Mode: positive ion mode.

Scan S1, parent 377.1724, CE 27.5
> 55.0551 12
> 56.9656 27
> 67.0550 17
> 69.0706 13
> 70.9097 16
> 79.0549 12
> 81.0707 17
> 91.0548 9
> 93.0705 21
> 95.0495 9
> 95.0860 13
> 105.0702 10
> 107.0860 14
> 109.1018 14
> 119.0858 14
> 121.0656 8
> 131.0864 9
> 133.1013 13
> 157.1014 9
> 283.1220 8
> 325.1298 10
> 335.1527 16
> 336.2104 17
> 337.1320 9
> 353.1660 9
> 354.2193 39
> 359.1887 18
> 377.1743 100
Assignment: Tentative composition C19H30KO5+.
Peak assignments: 55.0551 C4H7+; 67.0550 C5H7+; 69.0706 C5H9+; 79.0549 C6H7+; 81.0707 C6H9+; 91.0548 C7H7+; 93.0705 C7H9+; 95.0495 C6H7O+; 95.0860 C7H11+; 105.0702 C8H9+; 107.0860 C8H11+; 109.1018 C8H13+; 119.0858 C9H11+; 121.0656 C8H9O+; 131.0864 C10H11+; 133.1013 C10H13+; 157.1014 C12H13+; 377.1743 C19H30KO5+ (precursor)

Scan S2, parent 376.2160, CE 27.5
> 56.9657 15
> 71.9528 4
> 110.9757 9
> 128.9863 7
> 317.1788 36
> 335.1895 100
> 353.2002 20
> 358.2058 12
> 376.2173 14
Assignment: Losses from the precursor: H2O to 358.2058. Formula candidates: C18H34NO5S+, score 0.16. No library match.

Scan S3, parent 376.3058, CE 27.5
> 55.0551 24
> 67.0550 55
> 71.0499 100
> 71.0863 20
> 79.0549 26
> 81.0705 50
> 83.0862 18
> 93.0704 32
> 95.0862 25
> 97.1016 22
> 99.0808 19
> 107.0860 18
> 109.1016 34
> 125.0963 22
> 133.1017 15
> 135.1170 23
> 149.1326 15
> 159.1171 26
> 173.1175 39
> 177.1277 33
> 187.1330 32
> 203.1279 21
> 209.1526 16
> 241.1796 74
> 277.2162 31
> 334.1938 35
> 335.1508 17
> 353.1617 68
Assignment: C20H42NO5+; most likely C20H38O5 as [M+NH4]+. No structure assigned.
Peak assignments: 55.0551 C4H7+; 67.0550 C5H7+; 71.0499 C4H7O+; 71.0863 C5H11+; 79.0549 C6H7+; 81.0705 C6H9+; 83.0862 C6H11+; 93.0704 C7H9+; 95.0862 C7H11+; 97.1016 C7H13+; 99.0808 C6H11O+; 107.0860 C8H11+; 109.1016 C8H13+; 125.0963 C8H13O+; 133.1017 C10H13+; 135.1170 C10H15+; 149.1326 C11H17+; 159.1171 C12H15+; 173.1175 C9H17O3+; 177.1277 C12H17O+; 187.1330 C10H19O3+; 203.1279 C10H19O4+; 277.2162 C18H29O2+

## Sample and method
Organism listed for the study: Boehmeria nivea
Acquired on: Q Exactive
Data set: Reference metabolome of Boehmeria nivea, several tissues, redundant spectra removed
